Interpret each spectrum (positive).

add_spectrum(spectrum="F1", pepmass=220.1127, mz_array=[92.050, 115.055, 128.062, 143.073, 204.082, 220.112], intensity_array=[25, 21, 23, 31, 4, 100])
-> [M+H]+ of C16H13N, probably N-phenyl-2H-naphthalen-1-imine, C1=Cc2ccccc2C(=Nc2ccccc2)C1. Estimated probability 0.72. tR 772 s.
Peak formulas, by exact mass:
  m/z 92.050 C6H6N+
  m/z 115.055 C9H7+
  m/z 128.062 C10H8+•
  m/z 143.073 C10H9N+•
  m/z 204.082 C15H10N+ (loss of CH4)
  m/z 220.112 precursor
Structure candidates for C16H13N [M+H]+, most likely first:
  N-phenyl-2H-naphthalen-1-imine, C1=Cc2ccccc2C(=Nc2ccccc2)C1 (0.72)
  N-phenyl-1H-naphthalen-2-imine, C1=Cc2ccccc2CC1=Nc1ccccc1 (0.06)
  something else (0.22)

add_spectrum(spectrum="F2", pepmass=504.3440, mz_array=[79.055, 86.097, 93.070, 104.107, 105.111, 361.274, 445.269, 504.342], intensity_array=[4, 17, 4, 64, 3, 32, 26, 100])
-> Tentatively the lipid LPC O-16:0 (C24H52NO6P, [M+Na]+). Estimated probability 0.58. tR 778 s.
Peak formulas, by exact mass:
  m/z 79.055 C6H7+
  m/z 86.097 C5H12N+
  m/z 93.070 C7H9+
  m/z 104.107 C5H14NO+
  m/z 445.269 C21H43NaO6P+ (loss of C3H9N)
  m/z 504.342 precursor

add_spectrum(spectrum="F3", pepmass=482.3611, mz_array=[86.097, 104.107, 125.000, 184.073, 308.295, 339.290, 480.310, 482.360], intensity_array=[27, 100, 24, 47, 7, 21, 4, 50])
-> Probably LPC O-16:0, C24H52NO6P, as [M+H]+. Estimated probability 0.73. tR 816 s.
Peak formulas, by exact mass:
  m/z 86.097 C5H12N+
  m/z 104.107 C5H14NO+
  m/z 125.000 C2H6O4P+
  m/z 339.290 C21H39O3+
  m/z 482.360 precursor

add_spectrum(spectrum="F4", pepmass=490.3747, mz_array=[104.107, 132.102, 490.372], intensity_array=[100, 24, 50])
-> [M+H]+ of C26H51NO7; probably LDGCC 16:0, CCCCCCCCCCCCCCCC(=O)OCC(O)COC(OCC[N+](C)(C)C)C(=O)[O-] or a near isomer. Estimated probability 0.84. tR 847 s.
Peak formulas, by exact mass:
  m/z 104.107 C5H14NO+
  m/z 132.102 C6H14NO2+
  m/z 490.372 precursor
Structure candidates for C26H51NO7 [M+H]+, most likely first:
  LDGCC 16:0, CCCCCCCCCCCCCCCC(=O)OCC(O)COC(OCC[N+](C)(C)C)C(=O)[O-] (0.84)
  something else (0.16)

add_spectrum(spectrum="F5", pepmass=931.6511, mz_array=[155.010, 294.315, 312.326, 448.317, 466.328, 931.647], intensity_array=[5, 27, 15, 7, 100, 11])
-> Tentative composition C46H97N2O12P2+. Estimated probability 0.80. tR 872 s.
Peak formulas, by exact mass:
  m/z 294.315 C20H40N+
  m/z 312.326 C20H42NO+
  m/z 448.317 C23H47NO5P+
  m/z 466.328 C23H49NO6P+
  m/z 931.647 precursor

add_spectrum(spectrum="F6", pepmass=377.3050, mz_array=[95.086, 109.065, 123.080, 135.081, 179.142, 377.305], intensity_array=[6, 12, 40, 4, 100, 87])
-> Ion C24H41O3+, likely [M+H]+ of C24H40O3; structure open. Estimated probability 0.84. tR 924 s.
Peak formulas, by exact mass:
  m/z 95.086 C7H11+
  m/z 109.065 C7H9O+
  m/z 123.080 C8H11O+
  m/z 135.081 C9H11O+
  m/z 179.142 C12H19O+
  m/z 377.305 precursor
Structure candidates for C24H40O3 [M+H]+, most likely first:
  CCCCCc1oc(C=CCCCCCCCCCCC(=O)O)c(C)c1C (in silico) (0.14)
  something else (0.86)

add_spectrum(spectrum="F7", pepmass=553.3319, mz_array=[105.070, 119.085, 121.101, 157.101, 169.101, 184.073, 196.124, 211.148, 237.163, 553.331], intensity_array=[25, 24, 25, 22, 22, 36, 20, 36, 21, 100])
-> Ranked ion formulas (unconfirmed): C37H45O4+ (100% of fragment height). Top candidate: [M+H]+ of C37H44O4. Assuming C37H45O4+: peaks explained: 237.163 C18H21+, 211.148 C16H19+, 169.101 C13H13+, 157.101 C12H13+, 121.101 C9H13+, 119.085 C9H11+, 105.070 C8H9+. tR 928 s.

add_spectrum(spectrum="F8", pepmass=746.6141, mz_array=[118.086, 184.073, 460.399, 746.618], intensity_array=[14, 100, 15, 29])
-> Ion C41H85N3O6P+, likely [M+NH4]+ of C41H81N2O6P; structure open. Estimated probability 0.82. tR 936 s.
Peak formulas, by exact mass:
  m/z 118.086 C5H12NO2+
  m/z 746.618 precursor

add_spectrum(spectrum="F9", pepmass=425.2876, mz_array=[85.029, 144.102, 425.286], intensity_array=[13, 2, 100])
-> Tentatively Triethylene glycol bis(2-ethylhexanoate), CCCCC(CC)C(=O)OCCOCCOCCOC(=O)C(CC)CCCC or a related isomer (C22H42O6, [M+Na]+). This ion alone may not settle the call. Estimated probability 0.52. tR 959 s.
Peak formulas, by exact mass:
  m/z 85.029 C4H5O2+
  m/z 425.286 precursor

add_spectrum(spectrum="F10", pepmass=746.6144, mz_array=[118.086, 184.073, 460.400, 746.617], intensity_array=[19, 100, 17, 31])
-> Tentative composition C41H85N3O6P+. Estimated probability 0.53. tR 962 s.
Peak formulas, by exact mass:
  m/z 118.086 C5H12NO2+
  m/z 746.617 precursor

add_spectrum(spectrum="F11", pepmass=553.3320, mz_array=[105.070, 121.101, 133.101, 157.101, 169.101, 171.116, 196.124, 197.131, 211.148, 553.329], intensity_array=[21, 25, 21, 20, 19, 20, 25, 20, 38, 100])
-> Ranked ion formulas (unconfirmed): C37H45O4+ (95% of fragment height). Assuming C37H45O4+: fragment formulas: 211.148 C16H19+, 171.116 C13H15+, 169.101 C13H13+, 157.101 C12H13+, 133.101 C10H13+, 121.101 C9H13+, 105.070 C8H9+. tR 964 s.

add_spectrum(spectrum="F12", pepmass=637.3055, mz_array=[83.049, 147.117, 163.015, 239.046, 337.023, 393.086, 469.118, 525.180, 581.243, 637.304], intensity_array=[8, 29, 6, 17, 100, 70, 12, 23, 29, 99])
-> [M+H]+ of C33H50O8P2; best candidate, uncertain: CC(C)(C)c1ccc(OP2(=O)OCC3(CO2)COP(=O)(Oc2ccc(C(C)(C)C)cc2C(C)(C)C)OC3)c(C(C)(C)C)c1. Estimated probability 0.63. tR 990 s.
Peak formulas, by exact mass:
  m/z 83.049 C5H7O+
  m/z 147.117 C11H15+
  m/z 163.015 C5H8O4P+
  m/z 337.023 C11H15O8P2+
  m/z 393.086 C15H23O8P2+
  m/z 469.118 C21H27O8P2+
  m/z 525.180 C25H35O8P2+
  m/z 581.243 C29H43O8P2+ (loss of C4H8)
  m/z 637.304 precursor
Structure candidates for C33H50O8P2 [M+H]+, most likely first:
  CC(C)(C)c1ccc(OP2(=O)OCC3(CO2)COP(=O)(Oc2ccc(C(C)(C)C)cc2C(C)(C)C)OC3)c(C(C)(C)C)c1 (0.63)
  something else (0.37)

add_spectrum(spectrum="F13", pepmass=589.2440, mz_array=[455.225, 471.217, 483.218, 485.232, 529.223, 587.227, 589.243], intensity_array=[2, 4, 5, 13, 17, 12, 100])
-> Tentative composition C35H33N4O5+. tR 1004 s.

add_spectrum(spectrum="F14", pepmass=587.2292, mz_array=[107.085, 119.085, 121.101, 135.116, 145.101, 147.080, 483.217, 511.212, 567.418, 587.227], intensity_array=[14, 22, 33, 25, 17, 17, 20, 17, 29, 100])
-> Tentative composition C35H31N4O5+. This scan alone may not settle the call. Estimated probability 0.62. tR 1018 s.
Peak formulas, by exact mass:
  m/z 107.085 C8H11+
  m/z 119.085 C9H11+
  m/z 121.101 C9H13+
  m/z 135.116 C10H15+
  m/z 145.101 C11H13+
  m/z 147.080 C10H11O+
  m/z 511.212 C33H27N4O2+ (loss of C2H4O3)
  m/z 587.227 precursor
Structure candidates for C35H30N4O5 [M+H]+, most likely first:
  C=CC1=C(C)c2cc3[nH]c(c(C=CC(=O)O)c3C)c3c4nc(cc5[nH]c(cc1n2)c(C)c5C=C)C(C)=C4C(=O)C3C(=O)OC (0.23)
  something else (0.77)

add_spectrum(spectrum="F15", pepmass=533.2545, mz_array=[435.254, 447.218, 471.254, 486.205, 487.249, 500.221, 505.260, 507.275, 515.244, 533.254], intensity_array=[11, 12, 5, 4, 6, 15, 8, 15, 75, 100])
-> Ion C33H33N4O3+, likely [M+H]+ of C33H32N4O3; structure open. This scan alone may not settle the call. Estimated probability 0.75. tR 1022 s.
Peak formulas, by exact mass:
  m/z 435.254 C29H31N4+ (loss of C4H2O3)
  m/z 447.218 C29H27N4O+ (loss of C4H6O2)
  m/z 471.254 C32H31N4+ (loss of CH2O3)
  m/z 487.249 C32H31N4O+ (loss of CH2O2)
  m/z 500.221 C32H28N4O2+•
  m/z 505.260 C32H33N4O2+ (loss of CO)
  m/z 515.244 C33H31N4O2+ (loss of H2O)
  m/z 533.254 precursor

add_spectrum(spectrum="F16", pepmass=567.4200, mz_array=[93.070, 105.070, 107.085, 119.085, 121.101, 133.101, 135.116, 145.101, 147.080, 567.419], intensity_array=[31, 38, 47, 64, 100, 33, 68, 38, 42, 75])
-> Tentative composition C40H55O2+. Estimated probability 0.70. tR 1022 s.
Peak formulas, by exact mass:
  m/z 93.070 C7H9+
  m/z 105.070 C8H9+
  m/z 107.085 C8H11+
  m/z 119.085 C9H11+
  m/z 121.101 C9H13+
  m/z 133.101 C10H13+
  m/z 135.116 C10H15+
  m/z 145.101 C11H13+
  m/z 147.080 C10H11O+
  m/z 567.419 precursor
Structure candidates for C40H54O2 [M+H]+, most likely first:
  Eschscholtzxanthin, CC(C=CC=CC(C)=CC=CC(C)=CC=C1C(C)=CC(O)CC1(C)C)=CC=CC(C)=CC=C1C(C)=CC(O)CC1(C)C (0.21)
  CC(C=CC=C(C)C=CC1C(C)=CC=CC1(C)C)=CC=CC=C(C)C=CC=C(C)C(=O)CC1=C(C)CC(O)CC1(C)C (in silico) (0.03)
  something else (0.76)

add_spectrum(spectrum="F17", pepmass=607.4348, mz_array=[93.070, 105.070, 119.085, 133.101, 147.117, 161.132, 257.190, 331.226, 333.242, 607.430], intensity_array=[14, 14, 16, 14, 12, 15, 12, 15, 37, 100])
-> Ranked ion formulas (unconfirmed): C32H64O8P+ (100% of fragment height); C39H59O5+ (100% of fragment height). Top candidate: [M+H]+ of C32H63O8P. Assuming C32H64O8P+: main product ions: 333.242 C21H33O3+, 331.226 C21H31O3+, 257.190 C18H25O+, 161.132 C12H17+, 147.117 C11H15+, 133.101 C10H13+, 119.085 C9H11+, 105.070 C8H9+, 93.070 C7H9+. tR 1024 s.

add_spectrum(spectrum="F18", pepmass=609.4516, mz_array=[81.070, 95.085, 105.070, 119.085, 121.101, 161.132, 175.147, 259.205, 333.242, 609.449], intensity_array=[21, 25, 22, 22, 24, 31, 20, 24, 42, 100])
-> Tentative composition C39H61O5+. tR 1031 s.
Peak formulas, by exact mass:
  m/z 81.070 C6H9+
  m/z 95.085 C7H11+
  m/z 105.070 C8H9+
  m/z 119.085 C9H11+
  m/z 121.101 C9H13+
  m/z 161.132 C12H17+
  m/z 175.147 C13H19+
  m/z 259.205 C18H27O+
  m/z 333.242 C21H33O3+
  m/z 609.449 precursor

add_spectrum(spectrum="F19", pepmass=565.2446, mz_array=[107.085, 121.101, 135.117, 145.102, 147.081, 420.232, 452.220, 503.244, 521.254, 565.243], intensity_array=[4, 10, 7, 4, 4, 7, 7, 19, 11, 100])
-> Losses from the precursor: CO2 to 521.254. Low-mass fragments fit 145.102 C11H13+, 135.117 C10H15+, 121.101 C9H13+, 107.085 C8H11+. Ranked ion formulas (unconfirmed): C32H37O9+ (100% of fragment height). tR 1038 s.

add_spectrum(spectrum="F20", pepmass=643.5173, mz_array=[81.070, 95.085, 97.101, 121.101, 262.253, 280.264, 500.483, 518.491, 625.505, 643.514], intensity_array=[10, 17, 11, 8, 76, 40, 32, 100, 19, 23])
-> Ion C36H72N2O5P+, likely [M+H]+ of C36H71N2O5P; structure open. Estimated probability 0.73. tR 1066 s.
Peak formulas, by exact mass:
  m/z 81.070 C6H9+
  m/z 95.085 C7H11+
  m/z 97.101 C7H13+
  m/z 121.101 C9H13+
  m/z 262.253 C18H32N+
  m/z 280.264 C18H34NO+
  m/z 500.483 C34H62NO+
  m/z 518.491 C34H64NO2+
  m/z 625.505 C36H70N2O4P+ (loss of H2O)
  m/z 643.514 precursor
Structure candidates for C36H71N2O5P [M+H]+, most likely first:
  CCCCCCCCCC=CCCC=CC(O)C(COP(=O)(O)CCN)NC(=O)CCCCCCCCCCCCCCC (0.57)
  something else (0.43)

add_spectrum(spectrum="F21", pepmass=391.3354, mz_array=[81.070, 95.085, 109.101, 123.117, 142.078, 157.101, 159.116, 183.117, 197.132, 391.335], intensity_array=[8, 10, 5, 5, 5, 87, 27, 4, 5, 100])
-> Tentative composition C29H43+. This ion alone may not settle the call. Estimated probability 0.60. tR 1070 s.
Peak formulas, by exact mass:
  m/z 81.070 C6H9+
  m/z 95.085 C7H11+
  m/z 109.101 C8H13+
  m/z 123.117 C9H15+
  m/z 157.101 C12H13+
  m/z 159.116 C12H15+
  m/z 183.117 C14H15+
  m/z 197.132 C15H17+
  m/z 391.335 precursor

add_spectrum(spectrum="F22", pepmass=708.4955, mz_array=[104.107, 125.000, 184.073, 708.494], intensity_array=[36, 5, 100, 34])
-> Tentatively the lipid LPC 32:6 (C40H70NO7P, [M+H]+). Estimated probability 0.67. tR 1087 s.
Peak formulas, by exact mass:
  m/z 104.107 C5H14NO+
  m/z 125.000 C2H6O4P+
  m/z 708.494 precursor

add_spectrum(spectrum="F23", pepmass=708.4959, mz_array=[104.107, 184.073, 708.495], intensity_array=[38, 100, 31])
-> Probably LPC 32:6, C40H70NO7P, as [M+H]+. Estimated probability 0.80. tR 1088 s.
Peak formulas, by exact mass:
  m/z 104.107 C5H14NO+
  m/z 708.495 precursor

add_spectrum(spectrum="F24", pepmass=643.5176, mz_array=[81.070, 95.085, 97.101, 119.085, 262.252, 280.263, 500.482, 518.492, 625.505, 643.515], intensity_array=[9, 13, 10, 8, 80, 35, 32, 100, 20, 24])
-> Ion C36H72N2O5P+, likely [M+H]+ of C36H71N2O5P; structure open. Estimated probability 0.73. tR 1114 s.
Peak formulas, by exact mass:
  m/z 81.070 C6H9+
  m/z 95.085 C7H11+
  m/z 97.101 C7H13+
  m/z 119.085 C9H11+
  m/z 262.252 C18H32N+
  m/z 280.263 C18H34NO+
  m/z 500.482 C34H62NO+
  m/z 518.492 C34H64NO2+
  m/z 625.505 C36H70N2O4P+ (loss of H2O)
  m/z 643.515 precursor
Structure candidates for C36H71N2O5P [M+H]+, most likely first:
  CCCCCCCCCC=CCCC=CC(O)C(COP(=O)(O)CCN)NC(=O)CCCCCCCCCCCCCCC (0.57)
  something else (0.43)

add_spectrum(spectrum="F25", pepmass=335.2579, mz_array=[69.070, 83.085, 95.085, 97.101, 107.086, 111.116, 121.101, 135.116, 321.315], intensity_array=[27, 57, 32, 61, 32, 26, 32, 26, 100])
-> The ion is C21H35O3+. This scan alone may not settle the call. Estimated probability 0.98. tR 1139 s.
Peak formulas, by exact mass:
  m/z 69.070 C5H9+
  m/z 83.085 C6H11+
  m/z 95.085 C7H11+
  m/z 97.101 C7H13+
  m/z 107.086 C8H11+
  m/z 111.116 C8H15+
  m/z 121.101 C9H13+
  m/z 135.116 C10H15+
Structure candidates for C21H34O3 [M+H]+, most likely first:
  3-[(Z)-hexadec-7-enyl]-4-methylfuran-2,5-dione, CCCCCCCCC=CCCCCCCC1=C(C)C(=O)OC1=O (0.06)
  CCCC(C)CC(C)CC(C)C=C(C)c1oc(=O)c(C)c(O)c1C (0.05)
  something else (0.89)

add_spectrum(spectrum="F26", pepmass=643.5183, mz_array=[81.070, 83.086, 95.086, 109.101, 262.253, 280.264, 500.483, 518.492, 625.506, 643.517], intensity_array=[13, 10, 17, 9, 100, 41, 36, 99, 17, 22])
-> Ion C36H72N2O5P+, likely [M+H]+ of C36H71N2O5P; structure open. Estimated probability 0.73. tR 1174 s.
Peak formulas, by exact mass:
  m/z 81.070 C6H9+
  m/z 83.086 C6H11+
  m/z 95.086 C7H11+
  m/z 109.101 C8H13+
  m/z 262.253 C18H32N+
  m/z 280.264 C18H34NO+
  m/z 500.483 C34H62NO+
  m/z 518.492 C34H64NO2+
  m/z 625.506 C36H70N2O4P+ (loss of H2O)
  m/z 643.517 precursor
Structure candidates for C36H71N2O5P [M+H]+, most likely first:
  CCCCCCCCCC=CCCC=CC(O)C(COP(=O)(O)CCN)NC(=O)CCCCCCCCCCCCCCC (0.57)
  something else (0.43)

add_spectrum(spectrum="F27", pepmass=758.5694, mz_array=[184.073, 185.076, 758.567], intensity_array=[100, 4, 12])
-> Tentatively the lipid PC 34:2 (C42H80NO8P, [M+H]+). Estimated probability 0.54. tR 1184 s.

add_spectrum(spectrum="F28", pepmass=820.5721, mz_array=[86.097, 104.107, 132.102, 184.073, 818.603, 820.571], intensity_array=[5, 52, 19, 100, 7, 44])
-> Low-mass fragments fit 104.107 C5H14NO+, 86.097 C5H12N+. Possible markers: 104.107 (choline). tR 1203 s.

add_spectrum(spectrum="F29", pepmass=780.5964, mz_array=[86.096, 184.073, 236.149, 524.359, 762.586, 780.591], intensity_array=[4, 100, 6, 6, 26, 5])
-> Tentative composition C45H83NO7P+. tR 1205 s.
Peak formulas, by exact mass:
  m/z 86.096 C5H12N+
  m/z 762.586 C45H81NO6P+ (loss of H2O)
  m/z 780.591 precursor

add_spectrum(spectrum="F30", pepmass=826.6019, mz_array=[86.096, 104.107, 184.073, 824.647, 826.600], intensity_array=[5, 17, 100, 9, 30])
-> Low-mass fragments fit 104.107 C5H14NO+, 86.096 C5H12N+. Possible markers: 104.107 (choline). tR 1208 s.

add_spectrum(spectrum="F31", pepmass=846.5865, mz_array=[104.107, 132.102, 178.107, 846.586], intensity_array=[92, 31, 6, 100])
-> Tentative composition C52H80NO8+. tR 1219 s.
Peak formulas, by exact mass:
  m/z 104.107 C5H14NO+
  m/z 132.102 C6H14NO2+
  m/z 178.107 C7H16NO4+
  m/z 846.586 precursor

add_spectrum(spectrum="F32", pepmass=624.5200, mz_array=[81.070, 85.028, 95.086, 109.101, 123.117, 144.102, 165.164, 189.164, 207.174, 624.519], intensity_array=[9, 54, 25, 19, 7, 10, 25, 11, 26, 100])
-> Ranked ion formulas (unconfirmed): C37H70NO6+ (100% of fragment height). Assuming C37H70NO6+: peaks explained: 207.174 C14H23O+, 189.164 C14H21+, 165.164 C12H21+, 123.117 C9H15+, 109.101 C8H13+, 95.086 C7H11+, 85.028 C4H5O2+, 81.070 C6H9+. tR 1221 s.

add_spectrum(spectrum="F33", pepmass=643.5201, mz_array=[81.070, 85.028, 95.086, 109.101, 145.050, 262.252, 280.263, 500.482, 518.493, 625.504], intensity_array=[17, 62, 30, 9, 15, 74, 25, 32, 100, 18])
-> Ion C36H72N2O5P+, likely [M+H]+ of C36H71N2O5P; structure open. Estimated probability 0.70. tR 1222 s.
Peak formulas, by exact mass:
  m/z 81.070 C6H9+
  m/z 85.028 C4H5O2+
  m/z 95.086 C7H11+
  m/z 109.101 C8H13+
  m/z 262.252 C18H32N+
  m/z 280.263 C18H34NO+
  m/z 500.482 C34H62NO+
  m/z 518.493 C34H64NO2+
  m/z 625.504 C36H70N2O4P+ (loss of H2O)
Structure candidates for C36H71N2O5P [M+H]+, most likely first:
  CCCCCCCCCC=CCCC=CC(O)C(COP(=O)(O)CCN)NC(=O)CCCCCCCCCCCCCCC (0.57)
  something else (0.43)

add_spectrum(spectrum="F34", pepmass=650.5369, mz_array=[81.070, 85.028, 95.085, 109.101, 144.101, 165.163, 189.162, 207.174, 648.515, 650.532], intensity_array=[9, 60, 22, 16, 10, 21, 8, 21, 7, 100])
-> Ranked ion formulas (unconfirmed): C39H72NO6+ (89% of fragment height). Assuming C39H72NO6+: fragment formulas: 207.174 C14H23O+, 165.163 C12H21+, 109.101 C8H13+, 95.085 C7H11+, 85.028 C4H5O2+, 81.070 C6H9+. tR 1223 s.

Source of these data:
Organism or sample type: Orbicella faveolata
Instrument: impact II
Preparation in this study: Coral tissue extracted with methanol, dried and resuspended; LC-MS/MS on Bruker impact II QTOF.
Setting: Sand
Material: coral tissue extract
Time: Summer
Health: healthy (SCTLD absent)
Data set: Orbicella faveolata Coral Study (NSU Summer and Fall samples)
